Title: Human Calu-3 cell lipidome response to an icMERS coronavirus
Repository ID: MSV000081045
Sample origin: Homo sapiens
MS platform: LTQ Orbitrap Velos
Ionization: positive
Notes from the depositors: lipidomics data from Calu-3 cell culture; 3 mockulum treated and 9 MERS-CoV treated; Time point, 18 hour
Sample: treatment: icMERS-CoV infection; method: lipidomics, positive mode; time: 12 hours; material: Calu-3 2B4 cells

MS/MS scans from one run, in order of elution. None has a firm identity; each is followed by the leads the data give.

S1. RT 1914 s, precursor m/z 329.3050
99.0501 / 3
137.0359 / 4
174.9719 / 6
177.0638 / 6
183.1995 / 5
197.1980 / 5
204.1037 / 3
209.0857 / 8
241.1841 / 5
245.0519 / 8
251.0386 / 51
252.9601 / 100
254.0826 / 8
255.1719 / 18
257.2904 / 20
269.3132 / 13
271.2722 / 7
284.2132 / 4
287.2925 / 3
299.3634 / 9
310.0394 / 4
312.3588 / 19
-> Best ion formula, uncertain: C20H41O3+. Some main peaks are unassigned, so the spectrum may be mixed.

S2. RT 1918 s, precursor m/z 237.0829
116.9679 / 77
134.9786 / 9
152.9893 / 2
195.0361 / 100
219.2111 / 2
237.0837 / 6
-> Probably not a sample metabolite as such: calcium adduct ion, CaC8H21O3S+. Estimated probability 0.93.

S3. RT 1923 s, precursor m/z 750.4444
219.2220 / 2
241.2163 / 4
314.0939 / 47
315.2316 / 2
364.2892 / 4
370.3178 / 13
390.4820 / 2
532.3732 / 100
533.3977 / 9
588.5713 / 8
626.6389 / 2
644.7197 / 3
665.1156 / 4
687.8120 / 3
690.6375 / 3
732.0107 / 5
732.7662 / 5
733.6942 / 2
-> Ion C44H61N3NaO6+, likely [M+Na]+ of C44H61N3O6; structure open. A better scan would help confirm this. Estimated probability 0.80.
Chance of each structure for C44H61N3O6 [M+Na]+: CC(C)(C)c1cc(Cn2c(=O)n(Cc3cc(C(C)(C)C)c(O)c(C(C)(C)C)c3)c(=O)n(Cc3cc(C(C)(C)C)c(O)c(C(C)(C)C)c3)c2=O)ccc1O, p=0.17; other, p=0.83

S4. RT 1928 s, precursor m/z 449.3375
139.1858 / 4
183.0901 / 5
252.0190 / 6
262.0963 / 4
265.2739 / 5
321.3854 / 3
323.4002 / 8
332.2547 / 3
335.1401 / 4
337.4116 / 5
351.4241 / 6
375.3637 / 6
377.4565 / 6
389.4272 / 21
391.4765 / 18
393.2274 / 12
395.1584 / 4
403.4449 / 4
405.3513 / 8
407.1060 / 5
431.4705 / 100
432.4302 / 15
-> Best ion formula, uncertain: C26H45N2O4+. A better scan would help confirm this. Some main peaks are unassigned, so the spectrum may be mixed.

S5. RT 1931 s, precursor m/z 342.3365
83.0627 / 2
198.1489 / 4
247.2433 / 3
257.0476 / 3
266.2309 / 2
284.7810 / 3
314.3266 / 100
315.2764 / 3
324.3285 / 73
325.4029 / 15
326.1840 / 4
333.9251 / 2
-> Best ion formula, uncertain: C21H44NO2+. Some main peaks are unassigned, so the spectrum may be mixed.

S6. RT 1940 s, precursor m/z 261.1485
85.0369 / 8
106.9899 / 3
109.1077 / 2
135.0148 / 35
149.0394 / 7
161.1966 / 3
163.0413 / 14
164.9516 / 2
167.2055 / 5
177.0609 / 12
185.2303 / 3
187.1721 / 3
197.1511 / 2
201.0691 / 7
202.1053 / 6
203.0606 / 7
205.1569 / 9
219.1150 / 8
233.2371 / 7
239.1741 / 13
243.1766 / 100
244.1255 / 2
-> Best ion formula, uncertain: C16H21O3+. A better scan would help confirm this. Some main peaks are unassigned, so the spectrum may be mixed.

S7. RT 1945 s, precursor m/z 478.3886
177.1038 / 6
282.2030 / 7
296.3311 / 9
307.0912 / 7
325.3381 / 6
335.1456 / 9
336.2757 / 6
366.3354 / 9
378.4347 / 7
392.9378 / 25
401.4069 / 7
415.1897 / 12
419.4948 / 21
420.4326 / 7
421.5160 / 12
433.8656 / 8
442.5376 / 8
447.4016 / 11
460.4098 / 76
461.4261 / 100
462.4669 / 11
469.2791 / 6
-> Best ion formula, uncertain: C29H52NO4+. Some main peaks are unassigned, so the spectrum may be mixed.

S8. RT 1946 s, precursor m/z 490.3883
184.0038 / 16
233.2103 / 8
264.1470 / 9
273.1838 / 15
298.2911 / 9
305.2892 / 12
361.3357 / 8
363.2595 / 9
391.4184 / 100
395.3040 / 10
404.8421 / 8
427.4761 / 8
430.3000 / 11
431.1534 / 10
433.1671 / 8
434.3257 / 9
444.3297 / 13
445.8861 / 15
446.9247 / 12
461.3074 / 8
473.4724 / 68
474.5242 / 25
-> Best ion formula, uncertain: C30H52NO4+. Some main peaks are unassigned, so the spectrum may be mixed.

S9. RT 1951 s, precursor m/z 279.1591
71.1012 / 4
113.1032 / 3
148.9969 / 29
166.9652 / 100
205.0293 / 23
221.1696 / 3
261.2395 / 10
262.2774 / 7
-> Composition C16H23O4+; not identified further. A better scan would help confirm this. Some main peaks are unassigned, so the spectrum may be mixed.

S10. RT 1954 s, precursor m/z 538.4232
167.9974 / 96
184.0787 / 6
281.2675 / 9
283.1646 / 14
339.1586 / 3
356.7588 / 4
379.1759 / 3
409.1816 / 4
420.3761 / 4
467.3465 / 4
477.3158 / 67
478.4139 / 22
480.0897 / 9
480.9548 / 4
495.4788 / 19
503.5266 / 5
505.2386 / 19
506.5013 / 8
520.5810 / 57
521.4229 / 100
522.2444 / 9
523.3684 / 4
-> Composition C28H61NO6P+; not identified further. A better scan would help confirm this.

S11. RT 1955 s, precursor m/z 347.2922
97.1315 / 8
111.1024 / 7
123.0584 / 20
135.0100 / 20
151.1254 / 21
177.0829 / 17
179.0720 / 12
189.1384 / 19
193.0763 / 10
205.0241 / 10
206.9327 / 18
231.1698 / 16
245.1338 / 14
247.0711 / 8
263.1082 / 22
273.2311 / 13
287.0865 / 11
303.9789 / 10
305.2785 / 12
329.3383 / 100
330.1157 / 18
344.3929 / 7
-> Best ion formula, uncertain: C21H40NaO2+. Another ion of the same compound would help confirm this. Some main peaks are unassigned, so the spectrum may be mixed.

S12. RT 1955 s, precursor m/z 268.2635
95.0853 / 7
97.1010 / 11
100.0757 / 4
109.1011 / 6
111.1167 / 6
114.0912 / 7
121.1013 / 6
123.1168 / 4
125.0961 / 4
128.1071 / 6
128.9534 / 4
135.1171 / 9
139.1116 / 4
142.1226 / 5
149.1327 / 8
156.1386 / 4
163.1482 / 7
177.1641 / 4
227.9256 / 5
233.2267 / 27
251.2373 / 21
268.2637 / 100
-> Mass differences fit NH3 to 251.2373, H2O + NH3 to 233.2267. Likely the lipid FA 17:1 amide (C17H33NO, [M+H]+). Estimated probability 0.81.

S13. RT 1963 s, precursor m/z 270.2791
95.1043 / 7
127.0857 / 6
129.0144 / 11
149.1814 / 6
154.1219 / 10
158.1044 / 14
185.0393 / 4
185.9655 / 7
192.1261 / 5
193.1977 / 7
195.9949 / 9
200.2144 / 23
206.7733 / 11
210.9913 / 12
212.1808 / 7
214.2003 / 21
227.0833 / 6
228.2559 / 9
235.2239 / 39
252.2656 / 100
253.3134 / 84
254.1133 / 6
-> Best ion formula, uncertain: C17H36NO+. Some main peaks are unassigned, so the spectrum may be mixed.

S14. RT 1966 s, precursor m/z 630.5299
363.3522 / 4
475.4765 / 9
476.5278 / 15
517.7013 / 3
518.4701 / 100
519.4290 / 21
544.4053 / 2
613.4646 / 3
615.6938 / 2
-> Reads as inorganic or metal-containing ion. A better scan would help confirm this. Estimated probability 0.78.

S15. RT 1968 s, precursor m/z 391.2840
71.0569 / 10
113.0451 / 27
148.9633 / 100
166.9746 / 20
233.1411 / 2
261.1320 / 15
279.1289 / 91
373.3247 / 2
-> Best ion formula, uncertain: C24H39O4+. Another ion of the same compound would help confirm this. Some main peaks are unassigned, so the spectrum may be mixed.

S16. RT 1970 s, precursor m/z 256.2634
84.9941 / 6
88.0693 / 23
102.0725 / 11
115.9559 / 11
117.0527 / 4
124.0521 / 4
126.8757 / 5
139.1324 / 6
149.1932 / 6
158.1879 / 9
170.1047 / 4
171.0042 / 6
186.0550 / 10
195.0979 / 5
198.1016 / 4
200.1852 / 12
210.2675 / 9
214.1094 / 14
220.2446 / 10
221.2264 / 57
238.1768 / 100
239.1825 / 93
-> Mass differences fit H2O + NH3 to 221.2264. Best ion formula, uncertain: C16H34NO+.

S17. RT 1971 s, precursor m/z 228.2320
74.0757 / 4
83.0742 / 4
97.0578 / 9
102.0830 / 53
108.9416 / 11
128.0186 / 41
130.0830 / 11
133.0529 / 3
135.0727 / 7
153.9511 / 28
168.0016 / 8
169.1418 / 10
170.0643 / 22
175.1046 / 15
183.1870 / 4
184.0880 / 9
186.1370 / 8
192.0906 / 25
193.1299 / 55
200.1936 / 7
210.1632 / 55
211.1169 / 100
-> Best ion formula, uncertain: C14H30NO+. A better scan would help confirm this. Some main peaks are unassigned, so the spectrum may be mixed.

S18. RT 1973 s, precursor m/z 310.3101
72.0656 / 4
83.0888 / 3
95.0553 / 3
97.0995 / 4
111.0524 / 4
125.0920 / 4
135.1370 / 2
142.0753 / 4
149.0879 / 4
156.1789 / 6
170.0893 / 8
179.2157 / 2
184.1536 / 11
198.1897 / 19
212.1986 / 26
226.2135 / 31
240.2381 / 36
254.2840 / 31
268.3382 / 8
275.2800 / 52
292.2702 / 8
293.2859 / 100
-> Best ion formula, uncertain: C20H40NO+. Some main peaks are unassigned, so the spectrum may be mixed.

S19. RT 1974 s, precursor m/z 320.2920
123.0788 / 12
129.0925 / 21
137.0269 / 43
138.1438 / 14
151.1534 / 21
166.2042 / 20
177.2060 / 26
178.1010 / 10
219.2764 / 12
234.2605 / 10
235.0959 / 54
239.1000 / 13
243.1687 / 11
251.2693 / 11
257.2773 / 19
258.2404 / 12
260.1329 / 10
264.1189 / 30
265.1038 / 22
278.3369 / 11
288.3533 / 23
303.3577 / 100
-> Best ion formula, uncertain: C19H39NNaO+. Another ion of the same compound would help confirm this. Some main peaks are unassigned, so the spectrum may be mixed.

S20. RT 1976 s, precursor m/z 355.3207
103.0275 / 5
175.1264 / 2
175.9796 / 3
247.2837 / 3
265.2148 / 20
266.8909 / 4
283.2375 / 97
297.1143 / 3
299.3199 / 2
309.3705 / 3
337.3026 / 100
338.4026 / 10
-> Composition C22H43O3+; not identified further. A better scan would help confirm this. Some main peaks are unassigned, so the spectrum may be mixed.

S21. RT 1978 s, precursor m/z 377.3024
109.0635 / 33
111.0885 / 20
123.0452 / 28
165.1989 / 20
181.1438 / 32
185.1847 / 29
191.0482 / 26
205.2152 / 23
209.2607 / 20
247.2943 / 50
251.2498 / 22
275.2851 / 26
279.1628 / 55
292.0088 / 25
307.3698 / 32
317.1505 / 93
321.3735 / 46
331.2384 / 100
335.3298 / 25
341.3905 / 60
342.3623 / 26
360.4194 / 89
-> Composition C22H42NaO3+; not identified further. Another ion of the same compound would help confirm this.

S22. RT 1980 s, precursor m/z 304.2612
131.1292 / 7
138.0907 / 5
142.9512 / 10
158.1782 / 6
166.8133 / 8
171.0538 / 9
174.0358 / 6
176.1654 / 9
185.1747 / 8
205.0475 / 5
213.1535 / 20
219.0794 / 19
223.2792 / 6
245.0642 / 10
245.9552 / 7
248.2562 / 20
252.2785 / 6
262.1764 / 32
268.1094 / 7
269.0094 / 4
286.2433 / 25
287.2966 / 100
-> Composition C18H35NNaO+; not identified further. Another ion of the same compound would help confirm this. Some main peaks are unassigned, so the spectrum may be mixed.
